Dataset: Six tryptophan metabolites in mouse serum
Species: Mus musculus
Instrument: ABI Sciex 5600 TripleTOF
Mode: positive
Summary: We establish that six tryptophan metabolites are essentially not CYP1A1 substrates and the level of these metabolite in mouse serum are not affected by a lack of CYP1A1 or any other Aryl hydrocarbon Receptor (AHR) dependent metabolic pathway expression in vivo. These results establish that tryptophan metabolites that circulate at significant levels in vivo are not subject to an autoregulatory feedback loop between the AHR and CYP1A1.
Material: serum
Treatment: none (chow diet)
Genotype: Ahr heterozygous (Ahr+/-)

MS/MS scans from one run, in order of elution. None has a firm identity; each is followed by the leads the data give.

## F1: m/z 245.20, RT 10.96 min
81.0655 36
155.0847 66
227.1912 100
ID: Likely inorganic or metal-containing ion. This scan alone may not settle the call.

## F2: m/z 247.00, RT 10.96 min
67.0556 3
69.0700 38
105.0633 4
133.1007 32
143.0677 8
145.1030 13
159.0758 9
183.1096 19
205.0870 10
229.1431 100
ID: Likely inorganic or metal-containing ion. This scan alone may not settle the call.

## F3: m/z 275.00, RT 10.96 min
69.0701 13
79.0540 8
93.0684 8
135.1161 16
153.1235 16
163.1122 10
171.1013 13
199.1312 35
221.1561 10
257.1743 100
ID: Low-mass fragments fit 69.0701 C5H9+.

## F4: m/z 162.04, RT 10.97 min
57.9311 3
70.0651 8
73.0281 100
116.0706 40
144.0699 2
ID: Low-mass fragments fit 73.0281 C3H5O2+.

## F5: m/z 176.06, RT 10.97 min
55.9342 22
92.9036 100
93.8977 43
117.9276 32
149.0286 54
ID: Likely inorganic or metal-containing ion. This scan alone may not settle the call.

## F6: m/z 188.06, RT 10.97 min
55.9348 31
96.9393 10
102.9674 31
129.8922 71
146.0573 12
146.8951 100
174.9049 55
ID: Likely inorganic or metal-containing ion.

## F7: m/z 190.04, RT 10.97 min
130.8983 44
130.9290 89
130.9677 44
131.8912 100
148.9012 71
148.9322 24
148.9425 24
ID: Likely inorganic or metal-containing ion. This scan alone may not settle the call.

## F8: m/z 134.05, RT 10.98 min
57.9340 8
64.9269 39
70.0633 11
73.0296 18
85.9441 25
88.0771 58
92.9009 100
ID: Likely inorganic or metal-containing ion. This scan alone may not settle the call.

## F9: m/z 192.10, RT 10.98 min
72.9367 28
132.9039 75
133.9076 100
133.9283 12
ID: Likely inorganic or metal-containing ion. This scan alone may not settle the call.

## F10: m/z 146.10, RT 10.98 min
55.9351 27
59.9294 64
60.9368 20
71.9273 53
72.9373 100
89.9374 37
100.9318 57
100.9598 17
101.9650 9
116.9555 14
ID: Likely inorganic or metal-containing ion.

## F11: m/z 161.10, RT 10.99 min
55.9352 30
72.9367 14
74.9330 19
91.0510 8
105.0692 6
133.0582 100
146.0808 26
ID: Likely inorganic or metal-containing ion. This scan alone may not settle the call.

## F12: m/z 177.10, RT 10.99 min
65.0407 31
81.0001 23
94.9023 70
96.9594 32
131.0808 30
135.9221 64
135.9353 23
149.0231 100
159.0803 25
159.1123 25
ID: Likely inorganic or metal-containing ion. This scan alone may not settle the call.

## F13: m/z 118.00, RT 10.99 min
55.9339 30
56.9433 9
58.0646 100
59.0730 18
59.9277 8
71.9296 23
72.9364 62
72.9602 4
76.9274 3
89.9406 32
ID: Likely inorganic or metal-containing ion.

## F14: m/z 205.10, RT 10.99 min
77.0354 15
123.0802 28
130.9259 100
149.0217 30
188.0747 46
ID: Likely inorganic or metal-containing ion. This scan alone may not settle the call.

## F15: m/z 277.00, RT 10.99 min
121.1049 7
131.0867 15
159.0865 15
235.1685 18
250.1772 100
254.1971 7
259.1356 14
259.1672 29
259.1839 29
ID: Likely inorganic or metal-containing ion. This scan alone may not settle the call.

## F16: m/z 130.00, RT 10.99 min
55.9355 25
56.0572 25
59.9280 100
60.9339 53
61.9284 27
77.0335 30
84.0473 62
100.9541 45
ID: Likely inorganic or metal-containing ion. This scan alone may not settle the call.

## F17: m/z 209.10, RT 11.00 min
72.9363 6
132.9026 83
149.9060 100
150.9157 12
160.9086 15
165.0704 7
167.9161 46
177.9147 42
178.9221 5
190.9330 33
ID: Likely inorganic or metal-containing ion.

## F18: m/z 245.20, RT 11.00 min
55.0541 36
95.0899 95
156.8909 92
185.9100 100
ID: Likely inorganic or metal-containing ion. This scan alone may not settle the call.

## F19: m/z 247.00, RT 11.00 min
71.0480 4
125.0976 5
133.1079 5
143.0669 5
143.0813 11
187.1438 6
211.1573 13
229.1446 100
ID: Likely inorganic or metal-containing ion. This scan alone may not settle the call.

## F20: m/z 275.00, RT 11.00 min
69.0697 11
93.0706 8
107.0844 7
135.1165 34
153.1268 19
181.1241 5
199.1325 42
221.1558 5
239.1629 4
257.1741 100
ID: Low-mass fragments fit 69.0697 C5H9+.

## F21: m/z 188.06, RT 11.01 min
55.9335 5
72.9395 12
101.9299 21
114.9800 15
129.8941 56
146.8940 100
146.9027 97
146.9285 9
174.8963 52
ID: Likely inorganic or metal-containing ion.

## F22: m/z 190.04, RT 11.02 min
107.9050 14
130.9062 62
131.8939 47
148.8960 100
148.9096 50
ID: Likely inorganic or metal-containing ion. This scan alone may not settle the call.

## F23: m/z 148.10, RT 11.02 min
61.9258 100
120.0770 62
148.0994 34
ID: Likely inorganic or metal-containing ion. This scan alone may not settle the call.

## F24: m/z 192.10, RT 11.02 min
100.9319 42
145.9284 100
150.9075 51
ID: Likely inorganic or metal-containing ion. This scan alone may not settle the call.

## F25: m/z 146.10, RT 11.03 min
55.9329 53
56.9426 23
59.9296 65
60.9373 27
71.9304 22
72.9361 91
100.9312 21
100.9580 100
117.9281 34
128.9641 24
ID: Likely inorganic or metal-containing ion.

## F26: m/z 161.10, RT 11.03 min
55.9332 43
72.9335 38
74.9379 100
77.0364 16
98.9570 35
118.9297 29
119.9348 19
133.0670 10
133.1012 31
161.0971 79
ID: Likely inorganic or metal-containing ion. This scan alone may not settle the call.

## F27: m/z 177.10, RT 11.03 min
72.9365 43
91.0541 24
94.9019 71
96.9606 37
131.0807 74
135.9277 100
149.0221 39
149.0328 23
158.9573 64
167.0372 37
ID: Likely inorganic or metal-containing ion. This scan alone may not settle the call.

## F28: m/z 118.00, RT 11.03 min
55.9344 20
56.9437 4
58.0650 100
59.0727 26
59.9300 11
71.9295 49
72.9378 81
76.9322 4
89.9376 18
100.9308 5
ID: Likely inorganic or metal-containing ion.

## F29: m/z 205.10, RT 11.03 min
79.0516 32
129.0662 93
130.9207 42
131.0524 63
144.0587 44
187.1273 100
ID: Likely inorganic or metal-containing ion. This scan alone may not settle the call.

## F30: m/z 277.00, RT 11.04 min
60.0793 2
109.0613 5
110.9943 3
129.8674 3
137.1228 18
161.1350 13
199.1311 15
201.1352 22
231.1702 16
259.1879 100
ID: Likely inorganic or metal-containing ion. This scan alone may not settle the call.

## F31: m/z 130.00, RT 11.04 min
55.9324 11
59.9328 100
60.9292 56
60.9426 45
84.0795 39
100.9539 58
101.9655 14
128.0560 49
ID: Likely inorganic or metal-containing ion.

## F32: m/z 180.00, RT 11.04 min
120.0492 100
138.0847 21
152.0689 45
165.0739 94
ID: Likely inorganic or metal-containing ion. This scan alone may not settle the call.

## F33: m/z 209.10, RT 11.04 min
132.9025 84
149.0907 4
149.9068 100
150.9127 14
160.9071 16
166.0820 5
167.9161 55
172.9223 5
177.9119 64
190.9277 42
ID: Likely inorganic or metal-containing ion.

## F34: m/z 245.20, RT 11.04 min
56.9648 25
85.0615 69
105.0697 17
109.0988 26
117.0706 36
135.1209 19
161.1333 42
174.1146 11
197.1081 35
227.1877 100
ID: Likely inorganic or metal-containing ion. This scan alone may not settle the call.
